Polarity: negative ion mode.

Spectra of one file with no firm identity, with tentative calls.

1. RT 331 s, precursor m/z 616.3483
strong (>30%): 580.3721 [C29H50N5O7- (loss of HCl)] 616.3487 [precursor]
medium (5-30%): 129.0672 [C5H9N2O2-] 193.1345 [C11H17N2O-] 267.1451 [C11H23O7-] 285.1559 323.2089 [C16H27N4O3-] 327.2043 [C15H27N4O4-] 341.2193 [C16H29N4O4-] 396.2252 [C18H30N5O5-] 413.2769 [C20H37N4O5-] 452.2531 [C20H39ClN3O6- (loss of C9H12N2O)] 469.3394 [C24H45N4O5- (loss of C5H6ClNO2)]
Annotation?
Ion C29H51ClN5O7-, likely [M+Cl]- of C29H51N5O7; structure open. Confidence 0.79.

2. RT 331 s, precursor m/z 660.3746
strong (>30%): 313.2384 [C18H33O4-] 660.3746 [precursor]
medium (5-30%): 314.2417 624.3975 [C31H54N5O8- (loss of HCl)]
Annotation?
Ion C31H55ClN5O8-, likely [M+Cl]- of C31H55N5O8; structure open. A better scan would help confirm this. Confidence 0.86.

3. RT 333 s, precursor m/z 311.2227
strong (>30%): 311.2230 [precursor]
medium (5-30%): 171.1030 [C9H15O3- (loss of C9H16O)] 293.2124 [C18H29O3- (loss of H2O)]
weak (<5%): 211.1340 [C12H19O3- (loss of C6H12O)]
Identity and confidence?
Ion C18H31O4-, likely [M-H]- of C18H32O4; structure open. Confidence 0.87.
